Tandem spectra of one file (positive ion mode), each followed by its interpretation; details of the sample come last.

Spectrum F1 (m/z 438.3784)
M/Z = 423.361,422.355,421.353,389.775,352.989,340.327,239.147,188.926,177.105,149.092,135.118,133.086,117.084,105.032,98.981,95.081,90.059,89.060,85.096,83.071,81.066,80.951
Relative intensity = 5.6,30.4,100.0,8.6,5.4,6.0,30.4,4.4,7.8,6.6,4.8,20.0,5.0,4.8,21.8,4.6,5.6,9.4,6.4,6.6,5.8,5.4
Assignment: Best ion formula, uncertain: C23H52NO6+. Another ion of the same compound would help confirm this. Estimated probability 0.79. Eluted at 417 s.
Peak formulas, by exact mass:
  239.147 C10H23O6+ (loss of C13H29N)
  421.353 C23H49O6+ (loss of NH3)

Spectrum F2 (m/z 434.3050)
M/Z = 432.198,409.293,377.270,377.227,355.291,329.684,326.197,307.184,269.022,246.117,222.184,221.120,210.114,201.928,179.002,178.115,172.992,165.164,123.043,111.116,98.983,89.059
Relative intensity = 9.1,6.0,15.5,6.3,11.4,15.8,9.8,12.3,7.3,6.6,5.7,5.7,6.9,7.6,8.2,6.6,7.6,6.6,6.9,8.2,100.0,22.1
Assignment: Fragments with one fitting formula: 165.164 C12H21+, 111.116 C8H15+, 89.059 C4H9O2+. Eluted at 444 s.

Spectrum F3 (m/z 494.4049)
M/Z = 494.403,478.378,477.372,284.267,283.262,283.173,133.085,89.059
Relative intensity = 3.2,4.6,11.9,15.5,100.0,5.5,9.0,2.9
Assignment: Composition C26H56NO7+; not identified further. Some main peaks are unassigned, so the spectrum may be mixed. Eluted at 454 s.

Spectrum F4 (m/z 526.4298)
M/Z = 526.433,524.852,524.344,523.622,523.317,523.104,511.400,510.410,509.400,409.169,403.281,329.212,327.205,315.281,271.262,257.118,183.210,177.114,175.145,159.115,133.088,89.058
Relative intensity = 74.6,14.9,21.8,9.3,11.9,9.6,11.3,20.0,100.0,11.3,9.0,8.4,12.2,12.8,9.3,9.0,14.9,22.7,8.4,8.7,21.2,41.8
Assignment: Best ion formula, uncertain: C27H60NO8+. A better scan would help confirm this. Eluted at 417 s.

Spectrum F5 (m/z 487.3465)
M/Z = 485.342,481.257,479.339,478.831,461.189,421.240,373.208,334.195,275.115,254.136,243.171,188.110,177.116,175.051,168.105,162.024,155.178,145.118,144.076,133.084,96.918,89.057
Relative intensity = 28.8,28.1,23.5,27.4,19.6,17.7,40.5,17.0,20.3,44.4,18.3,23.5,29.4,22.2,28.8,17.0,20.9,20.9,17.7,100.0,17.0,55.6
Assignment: Fragments with one fitting formula: 144.076 C5H10N3O2+. Eluted at 441 s.

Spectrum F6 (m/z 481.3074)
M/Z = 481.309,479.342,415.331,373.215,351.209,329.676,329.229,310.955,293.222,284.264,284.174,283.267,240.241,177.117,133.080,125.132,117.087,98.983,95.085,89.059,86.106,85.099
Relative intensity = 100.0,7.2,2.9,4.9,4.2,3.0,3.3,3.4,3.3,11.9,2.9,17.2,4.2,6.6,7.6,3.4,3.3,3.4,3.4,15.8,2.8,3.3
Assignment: Fragments with one fitting formula: 125.132 C9H17+, 95.085 C7H11+, 89.059 C4H9O2+. Eluted at 441 s.

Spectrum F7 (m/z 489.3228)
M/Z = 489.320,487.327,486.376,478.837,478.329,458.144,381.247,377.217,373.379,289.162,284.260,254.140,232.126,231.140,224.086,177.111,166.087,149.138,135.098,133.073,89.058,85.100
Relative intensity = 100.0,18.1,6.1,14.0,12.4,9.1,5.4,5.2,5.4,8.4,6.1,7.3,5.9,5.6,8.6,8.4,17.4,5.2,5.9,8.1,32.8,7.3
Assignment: Fragments with one fitting formula: 166.087 C9H12NO2+. Eluted at 441 s.

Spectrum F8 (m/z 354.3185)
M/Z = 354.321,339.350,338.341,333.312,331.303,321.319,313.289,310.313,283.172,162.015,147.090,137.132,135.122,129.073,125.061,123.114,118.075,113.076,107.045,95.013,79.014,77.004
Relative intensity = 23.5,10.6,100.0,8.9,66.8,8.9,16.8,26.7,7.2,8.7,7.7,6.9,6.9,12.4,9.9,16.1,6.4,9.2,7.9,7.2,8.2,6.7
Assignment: Fragments with one fitting formula: 137.132 C10H17+, 95.013 C5H3O2+. Eluted at 427 s.

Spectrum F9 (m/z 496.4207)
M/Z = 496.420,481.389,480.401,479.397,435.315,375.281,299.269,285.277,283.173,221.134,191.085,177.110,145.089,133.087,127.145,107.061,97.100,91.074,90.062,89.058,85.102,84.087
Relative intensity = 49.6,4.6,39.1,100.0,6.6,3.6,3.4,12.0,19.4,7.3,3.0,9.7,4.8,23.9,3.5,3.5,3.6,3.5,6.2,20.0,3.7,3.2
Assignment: Best ion formula, uncertain: C26H58NO7+. A better scan would help confirm this. Eluted at 436 s.

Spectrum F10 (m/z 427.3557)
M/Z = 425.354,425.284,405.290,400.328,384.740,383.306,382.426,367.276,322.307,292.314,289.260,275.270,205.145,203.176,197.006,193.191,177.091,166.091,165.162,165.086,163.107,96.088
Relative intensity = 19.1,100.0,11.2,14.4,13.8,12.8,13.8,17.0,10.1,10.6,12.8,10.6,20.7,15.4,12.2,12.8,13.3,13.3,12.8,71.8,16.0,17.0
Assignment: Composition C29H47O2+; not identified further. A better scan would help confirm this. Eluted at 447 s.

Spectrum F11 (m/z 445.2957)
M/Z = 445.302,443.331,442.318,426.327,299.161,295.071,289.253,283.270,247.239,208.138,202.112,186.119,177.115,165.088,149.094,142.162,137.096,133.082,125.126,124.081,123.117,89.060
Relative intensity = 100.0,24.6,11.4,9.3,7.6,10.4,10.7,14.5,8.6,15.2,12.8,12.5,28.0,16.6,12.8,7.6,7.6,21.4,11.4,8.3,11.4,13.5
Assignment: Fragments with one fitting formula: 137.096 C9H13O+, 123.117 C9H15+, 89.060 C4H9O2+. Eluted at 445 s.

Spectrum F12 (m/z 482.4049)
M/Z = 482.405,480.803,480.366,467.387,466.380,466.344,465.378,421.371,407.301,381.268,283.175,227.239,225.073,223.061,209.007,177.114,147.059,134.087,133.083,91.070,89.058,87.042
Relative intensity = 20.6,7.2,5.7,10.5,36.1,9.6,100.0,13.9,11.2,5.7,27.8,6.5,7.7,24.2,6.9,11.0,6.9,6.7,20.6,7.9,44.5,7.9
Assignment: Composition C25H56NO7+; not identified further. A better scan would help confirm this. Eluted at 417 s.

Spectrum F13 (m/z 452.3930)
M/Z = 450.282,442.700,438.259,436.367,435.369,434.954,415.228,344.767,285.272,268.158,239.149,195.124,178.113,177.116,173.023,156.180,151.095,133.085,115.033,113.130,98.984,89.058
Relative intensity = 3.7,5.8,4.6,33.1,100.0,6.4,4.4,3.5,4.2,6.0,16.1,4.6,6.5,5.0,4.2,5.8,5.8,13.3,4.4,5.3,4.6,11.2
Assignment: Best ion formula, uncertain: C24H54NO6+. Another ion of the same compound would help confirm this. Estimated probability 0.56. Eluted at 438 s.
Peak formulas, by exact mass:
  151.095 C6H15O4+
  239.149 C10H23O6+
  435.369 C24H51O6+ (loss of NH3)

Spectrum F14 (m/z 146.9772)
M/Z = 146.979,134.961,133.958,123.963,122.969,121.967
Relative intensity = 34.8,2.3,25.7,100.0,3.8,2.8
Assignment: Likely inorganic or metal-containing ion. Estimated probability 0.80. Eluted at 447 s.

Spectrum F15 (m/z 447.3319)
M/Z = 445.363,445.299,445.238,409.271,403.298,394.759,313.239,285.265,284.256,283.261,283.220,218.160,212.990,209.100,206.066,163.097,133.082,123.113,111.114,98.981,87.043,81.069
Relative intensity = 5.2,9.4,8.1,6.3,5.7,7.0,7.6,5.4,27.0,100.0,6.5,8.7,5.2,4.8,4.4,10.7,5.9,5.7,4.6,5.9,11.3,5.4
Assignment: Best ion formula, uncertain: C24H47O7+. Estimated probability 0.58. Eluted at 450 s.
Chance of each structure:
  0.06 CCCCCCCCCCCCCCCC(=O)OCCOCC(O)C1OCC(O)C1O as [M+H]+
  0.04 2-[2-[2-(2-hexadecanoyloxyethoxy)ethoxy]ethoxy]acetic acid, CCCCCCCCCCCCCCCC(=O)OCCOCCOCCOCC(=O)O as [M+H]+
  0.04 CCCCCCC(O)CCCCCCCCCCC(=O)OCC(O)C(O)C(O)C(O)CO as [M+H-H2O]+
  0.86 not listed
Peak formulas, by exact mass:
  163.097 C7H15O4+
  209.100 C8H17O6+
  283.261 C18H35O2+ (loss of C6H12O5)
  313.239 C18H33O4+ (loss of C6H14O3)

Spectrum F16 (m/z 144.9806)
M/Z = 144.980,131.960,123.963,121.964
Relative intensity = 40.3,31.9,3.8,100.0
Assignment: Likely inorganic or metal-containing ion. Estimated probability 0.80. Eluted at 431 s.

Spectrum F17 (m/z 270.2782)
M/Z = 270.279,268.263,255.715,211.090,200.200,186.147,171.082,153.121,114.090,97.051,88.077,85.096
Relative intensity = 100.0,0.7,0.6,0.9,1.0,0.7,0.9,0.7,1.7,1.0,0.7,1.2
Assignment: Composition C17H36NO+; not identified further. A better scan would help confirm this. Eluted at 457 s.

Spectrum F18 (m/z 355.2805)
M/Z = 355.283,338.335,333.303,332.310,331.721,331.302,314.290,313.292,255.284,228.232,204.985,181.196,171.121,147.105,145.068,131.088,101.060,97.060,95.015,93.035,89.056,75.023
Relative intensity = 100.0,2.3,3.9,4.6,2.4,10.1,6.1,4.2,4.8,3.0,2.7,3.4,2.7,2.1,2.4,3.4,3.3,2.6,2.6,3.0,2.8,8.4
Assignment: Composition C19H40NaO4+; not identified further. Another ion of the same compound would help confirm this. Eluted at 420 s.

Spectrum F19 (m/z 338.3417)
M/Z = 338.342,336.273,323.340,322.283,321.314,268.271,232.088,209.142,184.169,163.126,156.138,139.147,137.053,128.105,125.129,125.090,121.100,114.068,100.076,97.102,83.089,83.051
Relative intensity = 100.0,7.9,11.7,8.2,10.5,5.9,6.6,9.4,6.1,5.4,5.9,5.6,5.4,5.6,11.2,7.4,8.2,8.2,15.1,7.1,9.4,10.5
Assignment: Ion C22H44NO+, likely [M+H]+ of C22H43NO; structure open. Eluted at 425 s.

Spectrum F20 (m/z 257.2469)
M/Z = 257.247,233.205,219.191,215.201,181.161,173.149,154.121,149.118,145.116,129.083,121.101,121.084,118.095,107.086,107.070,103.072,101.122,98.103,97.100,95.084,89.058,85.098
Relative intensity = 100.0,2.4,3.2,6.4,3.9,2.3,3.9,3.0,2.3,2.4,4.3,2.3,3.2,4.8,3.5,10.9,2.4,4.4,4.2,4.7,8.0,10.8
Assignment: Ion C16H33O2+, likely [M+H]+ of C16H32O2; structure open. Eluted at 455 s.

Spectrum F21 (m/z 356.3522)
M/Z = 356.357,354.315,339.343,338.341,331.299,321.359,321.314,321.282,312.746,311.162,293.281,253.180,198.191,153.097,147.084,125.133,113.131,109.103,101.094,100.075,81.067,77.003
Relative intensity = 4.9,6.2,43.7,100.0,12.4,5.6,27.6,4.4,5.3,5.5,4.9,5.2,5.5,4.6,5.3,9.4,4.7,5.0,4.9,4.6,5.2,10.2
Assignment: Ion C22H46NO2+, likely [M+H]+ of C22H45NO2; structure open. Estimated probability 0.86. Eluted at 425 s.
Peak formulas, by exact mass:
  100.075 C5H10NO+
  125.133 C9H17+
  321.314 C22H41O+ (loss of H2O + NH3)
  338.341 C22H44NO+ (loss of H2O)

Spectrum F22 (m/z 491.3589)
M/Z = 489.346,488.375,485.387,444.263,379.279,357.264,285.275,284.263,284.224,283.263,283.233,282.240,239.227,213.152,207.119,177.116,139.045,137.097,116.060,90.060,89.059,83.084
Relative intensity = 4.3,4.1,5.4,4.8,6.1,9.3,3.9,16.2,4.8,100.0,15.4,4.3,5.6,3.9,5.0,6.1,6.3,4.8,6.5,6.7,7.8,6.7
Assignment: Tentatively CCCCCCCCCCCCCCCC(=O)OCCOCCOCCOCCOCC(=O)O or a related isomer (C26H50O8, [M+H]+). A better scan would help confirm this. Estimated probability 0.67. Eluted at 450 s.
Chance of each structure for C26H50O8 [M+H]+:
  0.67 CCCCCCCCCCCCCCCC(=O)OCCOCCOCCOCCOCC(=O)O
  0.33 not listed
Peak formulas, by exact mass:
  89.059 C4H9O2+
  137.097 C9H13O+
  283.263 C18H35O2+
  357.264 C20H37O5+ (loss of C6H14O3)

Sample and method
Source: Homo sapiens
Acquired on: maXis impact HD
Material: stool (fecal swab)
Method: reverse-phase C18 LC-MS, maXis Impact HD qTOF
Extract: 90% ethanol-water
Project: American Gut Phase 1 - Metabolomics
